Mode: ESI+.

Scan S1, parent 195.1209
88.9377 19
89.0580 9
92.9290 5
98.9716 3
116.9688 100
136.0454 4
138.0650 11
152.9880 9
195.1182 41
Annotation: Reads as inorganic or metal-containing ion. Retention time: 3.4 min.

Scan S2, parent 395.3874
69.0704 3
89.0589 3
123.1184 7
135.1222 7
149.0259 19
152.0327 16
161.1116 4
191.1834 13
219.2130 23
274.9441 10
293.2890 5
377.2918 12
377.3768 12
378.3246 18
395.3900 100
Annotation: Mass differences fit H2O to 377.3768. Tentative composition C26H51O2+. This scan alone may not settle the call. Retention time: 3.7 min.

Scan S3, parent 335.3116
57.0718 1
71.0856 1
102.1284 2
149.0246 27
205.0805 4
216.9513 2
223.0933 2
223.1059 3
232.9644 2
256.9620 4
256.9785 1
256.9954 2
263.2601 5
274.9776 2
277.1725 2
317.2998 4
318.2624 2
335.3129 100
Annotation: By mass alone: 102.1284 C6H16N+, 71.0856 C5H11+. No formula scored well. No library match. Retention time: 4.0 min.

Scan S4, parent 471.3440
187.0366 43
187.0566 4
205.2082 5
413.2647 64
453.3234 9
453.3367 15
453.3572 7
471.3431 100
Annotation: Mass differences fit H2O to 453.3367. Ranked ion formulas (unconfirmed): C28H48NaO4+, score 0.15. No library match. Retention time: 4.1 min.

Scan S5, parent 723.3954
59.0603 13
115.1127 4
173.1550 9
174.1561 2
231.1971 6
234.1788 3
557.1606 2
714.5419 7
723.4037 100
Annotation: By mass alone: 115.1127 C7H15O+, 59.0603 C2H7N2+. No formula scored well. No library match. Retention time: 4.3 min.

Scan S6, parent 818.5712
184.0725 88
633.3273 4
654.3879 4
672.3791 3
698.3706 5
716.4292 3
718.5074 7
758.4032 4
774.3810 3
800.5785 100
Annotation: Tentative composition C47H81NO8P+. Retention time: 4.4 min.

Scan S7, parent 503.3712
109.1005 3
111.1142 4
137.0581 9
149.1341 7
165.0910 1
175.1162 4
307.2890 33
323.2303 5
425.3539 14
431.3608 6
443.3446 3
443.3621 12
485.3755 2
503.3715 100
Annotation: Tentative composition C31H51O5+. This scan alone may not settle the call. Retention time: 4.6 min.

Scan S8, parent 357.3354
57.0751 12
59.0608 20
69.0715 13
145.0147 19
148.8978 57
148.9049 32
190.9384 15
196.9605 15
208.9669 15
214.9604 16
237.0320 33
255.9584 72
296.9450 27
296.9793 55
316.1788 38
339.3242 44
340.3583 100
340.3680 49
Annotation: Mass differences fit H2O to 339.3242. By mass alone: 59.0608 C2H7N2+. No formula scored well. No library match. Retention time: 5.0 min.

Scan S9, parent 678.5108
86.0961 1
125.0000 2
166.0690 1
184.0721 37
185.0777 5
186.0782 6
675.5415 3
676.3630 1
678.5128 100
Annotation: Probably PC 28:0, C36H72NO8P, as [M+H]+. This scan alone may not settle the call. Retention time: 5.1 min.

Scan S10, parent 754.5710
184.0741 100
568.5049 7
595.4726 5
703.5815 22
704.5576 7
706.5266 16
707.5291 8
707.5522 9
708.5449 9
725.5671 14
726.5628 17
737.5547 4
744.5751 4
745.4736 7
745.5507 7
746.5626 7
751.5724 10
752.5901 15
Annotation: Main product ions: 704.5576 C39H79NO7P+, 184.0741 C5H15NO4P+. Tentative composition C43H81NO7P+. Retention time: 5.9 min.

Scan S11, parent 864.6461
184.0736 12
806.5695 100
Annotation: Main product ions: 806.5695 C46H81NO8P+, 184.0736 C5H15NO4P+. Tentative composition C50H91NO8P+. Retention time: 6.1 min.

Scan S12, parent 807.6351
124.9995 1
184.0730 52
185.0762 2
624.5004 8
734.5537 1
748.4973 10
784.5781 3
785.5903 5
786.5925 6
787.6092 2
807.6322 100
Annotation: A weak lead: SM 42:5;O2, C47H87N2O6P, [M+H]+. Retention time: 6.6 min.

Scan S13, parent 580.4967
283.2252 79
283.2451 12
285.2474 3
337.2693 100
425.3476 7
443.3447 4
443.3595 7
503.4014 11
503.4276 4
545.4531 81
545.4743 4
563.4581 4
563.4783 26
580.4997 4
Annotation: Fragments: 545.4531 C35H61O4+, 283.2252 C17H31O3+. The ion is C35H66NO5+. Likely class: Glycerolipids. Retention time: 6.6 min.

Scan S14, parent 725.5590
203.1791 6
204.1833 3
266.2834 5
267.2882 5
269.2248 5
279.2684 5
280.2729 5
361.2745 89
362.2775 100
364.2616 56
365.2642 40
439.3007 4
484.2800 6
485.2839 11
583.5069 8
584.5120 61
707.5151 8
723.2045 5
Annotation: Ranked ion formulas (unconfirmed): C41H78N2O6P+, score 0.26. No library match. Retention time: 6.7 min.

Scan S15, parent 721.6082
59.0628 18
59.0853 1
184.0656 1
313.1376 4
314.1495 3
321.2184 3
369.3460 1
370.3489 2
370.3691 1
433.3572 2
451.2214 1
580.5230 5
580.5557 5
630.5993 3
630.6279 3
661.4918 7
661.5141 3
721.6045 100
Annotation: Tentative composition C43H81N2O6+. Another ion of the same compound would help confirm this. Retention time: 8.6 min.

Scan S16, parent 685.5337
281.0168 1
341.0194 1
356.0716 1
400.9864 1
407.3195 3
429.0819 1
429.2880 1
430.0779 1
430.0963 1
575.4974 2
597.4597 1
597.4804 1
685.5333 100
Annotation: Tentative composition C41H74NaO6+. Another ion of the same compound would help confirm this. Retention time: 8.6 min.

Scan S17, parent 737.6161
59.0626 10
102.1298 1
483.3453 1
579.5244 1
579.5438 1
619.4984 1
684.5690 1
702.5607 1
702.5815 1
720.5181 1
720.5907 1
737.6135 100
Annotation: Mass differences fit NH3 to 720.5907, H2O + NH3 to 702.5815. Tentative composition C47H81N2O4+. Another ion of the same compound would help confirm this. Retention time: 8.8 min.

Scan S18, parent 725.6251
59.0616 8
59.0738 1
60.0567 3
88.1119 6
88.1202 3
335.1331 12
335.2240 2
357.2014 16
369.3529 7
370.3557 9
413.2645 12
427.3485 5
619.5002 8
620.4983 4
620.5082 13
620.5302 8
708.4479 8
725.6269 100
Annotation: By mass alone: 88.1119 C5H14N+, 59.0616 C2H7N2+. No formula scored well. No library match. Retention time: 8.9 min.

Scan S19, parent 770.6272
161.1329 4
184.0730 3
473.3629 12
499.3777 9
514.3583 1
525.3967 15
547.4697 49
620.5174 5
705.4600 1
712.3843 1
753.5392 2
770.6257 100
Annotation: Tentative composition C48H84NO6+. Retention time: 9.0 min.

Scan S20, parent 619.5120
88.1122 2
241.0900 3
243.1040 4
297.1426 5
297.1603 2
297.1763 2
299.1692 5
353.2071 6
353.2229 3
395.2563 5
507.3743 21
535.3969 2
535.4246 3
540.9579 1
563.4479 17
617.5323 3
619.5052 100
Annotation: Mass differences fit C4H8 to 563.4479. By mass alone: 88.1122 C5H14N+. No formula scored well. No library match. Retention time: 9.2 min.

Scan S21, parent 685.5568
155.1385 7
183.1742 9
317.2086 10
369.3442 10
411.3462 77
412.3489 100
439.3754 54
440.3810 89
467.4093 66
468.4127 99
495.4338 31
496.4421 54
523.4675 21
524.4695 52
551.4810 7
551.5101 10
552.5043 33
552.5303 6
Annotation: Tentative composition C45H74NaO3+. Another ion of the same compound would help confirm this. Much of the strong signal is not assigned to this ion. Retention time: 9.2 min.

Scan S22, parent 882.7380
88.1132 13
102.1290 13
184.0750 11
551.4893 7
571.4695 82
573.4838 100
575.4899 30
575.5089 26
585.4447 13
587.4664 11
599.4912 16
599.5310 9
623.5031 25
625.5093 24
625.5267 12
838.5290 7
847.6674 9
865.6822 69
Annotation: By mass alone: 102.1290 C6H16N+, 88.1132 C5H14N+. No formula scored well. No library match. Retention time: 9.4 min.

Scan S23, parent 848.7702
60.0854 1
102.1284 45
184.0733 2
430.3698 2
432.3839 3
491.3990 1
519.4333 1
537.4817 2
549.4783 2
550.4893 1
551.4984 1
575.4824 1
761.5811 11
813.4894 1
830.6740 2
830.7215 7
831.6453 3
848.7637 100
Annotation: Main product ions: 432.3839 C28H50NO2+, 430.3698 C28H48NO2+. Tentative composition C53H102NO6+. Retention time: 9.6 min.

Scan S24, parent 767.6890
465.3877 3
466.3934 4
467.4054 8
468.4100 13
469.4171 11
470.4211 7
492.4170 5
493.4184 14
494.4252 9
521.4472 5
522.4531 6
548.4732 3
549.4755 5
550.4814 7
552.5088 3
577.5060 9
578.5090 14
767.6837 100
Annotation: Tentative composition C46H91N2O6+. Another ion of the same compound would help confirm this. Retention time: 9.6 min.

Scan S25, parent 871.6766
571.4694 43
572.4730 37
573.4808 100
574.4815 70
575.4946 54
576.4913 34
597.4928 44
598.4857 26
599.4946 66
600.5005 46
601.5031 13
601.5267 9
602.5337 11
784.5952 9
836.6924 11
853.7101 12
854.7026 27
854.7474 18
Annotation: The ion is C55H92NaO6+. Another ion of the same compound would help confirm this. Retention time: 9.8 min.

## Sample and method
Source: Homo sapiens
Time: visit 3
Clinical group: metabolic syndrome
Material: plasma
Project: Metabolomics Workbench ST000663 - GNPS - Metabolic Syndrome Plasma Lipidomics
